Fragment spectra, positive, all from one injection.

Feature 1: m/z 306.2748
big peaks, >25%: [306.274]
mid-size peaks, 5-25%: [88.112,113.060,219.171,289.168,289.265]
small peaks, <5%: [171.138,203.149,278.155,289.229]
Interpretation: Small ions: 88.112 C5H14N+. Elutes at 3.5 min.

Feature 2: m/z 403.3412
big peaks, >25%: [385.332 [C23H45O4+ (loss of H2O)],403.342 [precursor]]
small peaks, <5%: [101.061,197.079,337.310,343.249,368.331,386.350]
Interpretation: Tentatively [3-hydroxy-2,2-bis(hydroxymethyl)propyl] octadecanoate, CCCCCCCCCCCCCCCCCC(=O)OCC(CO)(CO)CO or a related isomer (C23H46O5, [M+H]+). Likely class: Fatty Acyls. Estimated probability 0.51. Elutes at 3.5 min.
Possible structures for C23H46O5 [M+H]+ (probability): 22% [3-hydroxy-2,2-bis(hydroxymethyl)propyl] octadecanoate, CCCCCCCCCCCCCCCCCC(=O)OCC(CO)(CO)CO; 6% CC(CCC(C(=O)OCC(CO)(CO)CO)C(C)CC(C)(C)C)CC(C)(C)C; 72% something else

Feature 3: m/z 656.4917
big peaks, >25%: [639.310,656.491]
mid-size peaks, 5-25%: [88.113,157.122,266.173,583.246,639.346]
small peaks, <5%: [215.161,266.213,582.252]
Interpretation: Small ions: 88.113 C5H14N+. Elutes at 3.5 min.

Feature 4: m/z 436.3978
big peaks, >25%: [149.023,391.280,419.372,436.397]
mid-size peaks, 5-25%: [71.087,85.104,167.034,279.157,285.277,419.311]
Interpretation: C24H54NO5+; most likely C24H50O5 as [M+NH4]+. No structure assigned. Elutes at 3.5 min.

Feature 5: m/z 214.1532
big peaks, >25%: [113.035 [C4H5N2O2+],127.085 [C6H11N2O+ (loss of C4H9NO)],155.078,172.100,197.129 [C10H17N2O2+ (loss of NH3)],214.155 [precursor]]
mid-size peaks, 5-25%: [85.039 [C3H5N2O+],127.037,172.986,196.102]
Interpretation: Best ion formula, uncertain: C10H20N3O2+. Estimated probability 0.74. Elutes at 3.7 min.

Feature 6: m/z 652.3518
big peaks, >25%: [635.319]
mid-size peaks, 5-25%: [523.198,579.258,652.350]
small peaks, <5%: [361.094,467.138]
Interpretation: Best ion formula, uncertain: C34H56NO7P2+. Elutes at 3.7 min.

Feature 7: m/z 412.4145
big peaks, >25%: [395.386 [C26H51O2+ (loss of NH3)],412.409]
mid-size peaks, 5-25%: [88.113,100.113]
small peaks, <5%: [69.074,109.102 [C8H13+],123.116,137.132,325.283,395.305]
Interpretation: C26H54NO2+; most likely C26H50O2 as [M+NH4]+. No structure assigned. Likely class: Fatty Acyls. Estimated probability 0.80. Elutes at 3.7 min.

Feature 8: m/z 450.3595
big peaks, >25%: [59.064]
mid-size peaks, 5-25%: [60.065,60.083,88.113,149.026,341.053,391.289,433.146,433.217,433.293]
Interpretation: Precursor loses C3H9N to 391.289. Small ions: 88.113 C5H14N+. Elutes at 3.8 min.

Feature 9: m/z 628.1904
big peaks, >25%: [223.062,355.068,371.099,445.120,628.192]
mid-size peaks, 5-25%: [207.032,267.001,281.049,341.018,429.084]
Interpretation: Not annotated. Elutes at 3.9 min.

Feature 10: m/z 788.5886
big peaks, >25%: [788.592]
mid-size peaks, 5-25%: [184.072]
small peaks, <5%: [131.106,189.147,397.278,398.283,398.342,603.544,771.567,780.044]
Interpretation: Precursor loses NH3 to 771.567. Elutes at 3.9 min.

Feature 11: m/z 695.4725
big peaks, >25%: [219.174 [C15H23O+],580.536,678.444 [C40H60N3O6+ (loss of NH3)],695.471 [precursor]]
mid-size peaks, 5-25%: [460.280 [C25H38N3O5+],622.365]
small peaks, <5%: [163.115,242.114 [C10H16N3O4+],571.808]
Interpretation: Best ion formula, uncertain: C40H63N4O6+. Estimated probability 0.67. Elutes at 4.0 min.

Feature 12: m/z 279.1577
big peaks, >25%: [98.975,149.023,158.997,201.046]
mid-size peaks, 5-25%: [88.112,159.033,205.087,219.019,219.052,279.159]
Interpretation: Best ion formula, uncertain: C16H23O4+. Possibly formed in the source. Elutes at 4.0 min.

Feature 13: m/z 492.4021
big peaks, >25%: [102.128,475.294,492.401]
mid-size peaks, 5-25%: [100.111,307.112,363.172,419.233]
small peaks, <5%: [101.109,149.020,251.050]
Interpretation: Best ion formula, uncertain: C30H54NO4+. This scan alone may not settle the call. Estimated probability 0.80. Elutes at 4.1 min.

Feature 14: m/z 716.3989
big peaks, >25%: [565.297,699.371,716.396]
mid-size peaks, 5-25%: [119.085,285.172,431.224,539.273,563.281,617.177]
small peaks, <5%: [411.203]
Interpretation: Precursor loses NH3 to 699.371. Small ions: 119.085 C9H11+. Elutes at 4.1 min.

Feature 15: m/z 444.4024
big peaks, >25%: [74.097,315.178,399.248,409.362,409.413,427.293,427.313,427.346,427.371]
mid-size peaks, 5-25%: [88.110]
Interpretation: Small ions: 74.097 C4H12N+. Elutes at 4.2 min.

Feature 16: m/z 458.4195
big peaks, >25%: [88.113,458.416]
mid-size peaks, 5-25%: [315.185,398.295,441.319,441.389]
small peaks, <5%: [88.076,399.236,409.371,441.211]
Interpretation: Small ions: 88.113 C5H14N+, 88.076 C4H10NO+. Formula candidates: C27H56NO4+ (32% of fragment height). Elutes at 4.2 min.

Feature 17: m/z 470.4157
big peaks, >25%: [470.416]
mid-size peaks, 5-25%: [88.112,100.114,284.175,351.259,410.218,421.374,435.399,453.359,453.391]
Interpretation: Precursor loses NH3 to 453.391. Small ions: 88.112 C5H14N+. Elutes at 4.2 min.

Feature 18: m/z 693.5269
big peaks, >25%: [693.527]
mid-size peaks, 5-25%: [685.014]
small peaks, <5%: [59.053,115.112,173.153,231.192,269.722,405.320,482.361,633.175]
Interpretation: No annotation. Elutes at 4.3 min.

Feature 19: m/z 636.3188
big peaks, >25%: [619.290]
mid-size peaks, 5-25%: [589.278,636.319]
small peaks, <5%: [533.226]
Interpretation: No confident match or formula. Elutes at 4.3 min.

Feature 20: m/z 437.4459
big peaks, >25%: [100.113 [C6H14N+],437.445 [precursor]]
mid-size peaks, 5-25%: [83.087,149.025,354.206,377.291,420.160,420.320]
small peaks, <5%: [88.112,392.284]
Interpretation: C28H57N2O+; most likely C28H56N2O as [M+H]+. No structure assigned. Estimated probability 0.89. Elutes at 4.5 min.

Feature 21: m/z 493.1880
big peaks, >25%: [493.188 [precursor]]
mid-size peaks, 5-25%: [102.126,223.054,241.060,364.173,476.304]
small peaks, <5%: [147.118 [C11H15+],335.178 [C19H28O3P+],417.169,437.123]
Interpretation: Tentatively CC(C)(C)c1ccccc1OP1OCC2(CO1)COP(Oc1ccccc1C(C)(C)C)OC2 or a related isomer (C25H34O6P2, [M+H]+). Likely class: Benzene and substituted derivatives. Estimated probability 0.51. Elutes at 4.5 min.
Possible structures for C25H34O6P2 [M+H]+ (probability): 23% CC(C)(C)c1ccccc1OP1OCC2(CO1)COP(Oc1ccccc1C(C)(C)C)OC2; 13% CC(C)(C)c1ccc(OP2OCC3(COP(Oc4ccccc4)OC3)CO2)c(C(C)(C)C)c1 (in silico); 64% something else

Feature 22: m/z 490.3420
big peaks, >25%: [361.192 [C21H30O3P+],417.254 [C25H38O3P+ (loss of C4H11N)],473.317 [C29H46O3P+ (loss of NH3)]]
mid-size peaks, 5-25%: [249.066 [C13H14O3P+],305.128 [C17H22O3P+],490.340 [precursor]]
small peaks, <5%: [100.113]
Interpretation: Best ion formula, uncertain: C29H49NO3P+. Estimated probability 0.64. Elutes at 4.6 min.
Possible structures for C29H45O3P [M+NH4]+ (probability): 30% bis(2,4-ditert-butylphenyl) methyl phosphite, COP(Oc1ccc(C(C)(C)C)cc1C(C)(C)C)Oc1ccc(C(C)(C)C)cc1C(C)(C)C; 11% CC(C)(C)c1ccc(OP(C)(=O)Oc2ccc(C(C)(C)C)cc2C(C)(C)C)c(C(C)(C)C)c1; 59% something else

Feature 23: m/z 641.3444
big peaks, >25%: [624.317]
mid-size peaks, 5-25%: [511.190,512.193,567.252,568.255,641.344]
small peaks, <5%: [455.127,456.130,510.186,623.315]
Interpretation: Precursor loses NH3 to 624.317. Formula candidates: C39H46N4NaO3+ (94% of fragment height). Elutes at 4.7 min.

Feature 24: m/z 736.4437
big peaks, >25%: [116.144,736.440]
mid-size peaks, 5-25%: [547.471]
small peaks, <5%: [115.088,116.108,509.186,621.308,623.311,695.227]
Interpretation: Small ions: 116.144 C7H18N+. Formula candidates: C36H66NO14+ (81% of fragment height). Elutes at 4.7 min.

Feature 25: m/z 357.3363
big peaks, >25%: [339.324 [C22H43O2+ (loss of H2O)],340.355]
mid-size peaks, 5-25%: [88.113,267.267 [C18H35O+ (loss of C4H10O2)],285.274,316.188,339.217,340.255,340.332,357.331]
Interpretation: Best ion formula, uncertain: C22H45O3+. This scan alone may not settle the call. Estimated probability 0.80. Elutes at 4.9 min.

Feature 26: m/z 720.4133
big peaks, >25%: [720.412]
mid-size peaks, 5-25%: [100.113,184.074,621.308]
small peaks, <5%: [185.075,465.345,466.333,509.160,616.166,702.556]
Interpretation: Small ions: 100.113 C6H14N+. Elutes at 4.9 min.

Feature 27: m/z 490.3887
big peaks, >25%: [100.113 [C6H14N+],490.385 [precursor]]
mid-size peaks, 5-25%: [417.213]
small peaks, <5%: [83.089,149.028,165.090,319.127,329.257,391.281 [C24H39O4+ (loss of C6H13N)],472.419]
Interpretation: C30H52NO4+; most likely C30H51NO4 as [M+H]+. No structure assigned. Likely class: Steroids and steroid derivatives. This scan alone may not settle the call. Estimated probability 0.70. Elutes at 5.1 min.

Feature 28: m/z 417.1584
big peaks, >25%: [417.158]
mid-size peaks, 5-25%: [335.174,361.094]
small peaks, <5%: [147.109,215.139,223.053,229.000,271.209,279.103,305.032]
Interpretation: Best ion formula, uncertain: C19H31O6P2+. This scan alone may not settle the call. Elutes at 5.1 min.

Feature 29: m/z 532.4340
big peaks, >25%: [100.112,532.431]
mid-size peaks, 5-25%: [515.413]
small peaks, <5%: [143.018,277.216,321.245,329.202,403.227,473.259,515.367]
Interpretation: Formula candidates: C33H58NO4+ (51% of fragment height). Under C33H58NO4+: assigned ions: 515.413 C33H55O4+, 277.216 C18H29O2+, 100.112 C6H14N+. Elutes at 5.1 min.

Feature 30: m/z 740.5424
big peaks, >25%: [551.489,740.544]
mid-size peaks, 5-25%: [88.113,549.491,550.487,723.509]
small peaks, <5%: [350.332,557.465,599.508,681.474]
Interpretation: Precursor loses C3H9N to 681.474. Small ions: 88.113 C5H14N+. Formula candidates: C45H74NO7+ (89% of fragment height). Elutes at 5.1 min.

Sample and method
Organism or sample type: Homo sapiens
Run details: clinical group: control (non-SIDS death); material: postmortem serum; method: positive mode
Dataset: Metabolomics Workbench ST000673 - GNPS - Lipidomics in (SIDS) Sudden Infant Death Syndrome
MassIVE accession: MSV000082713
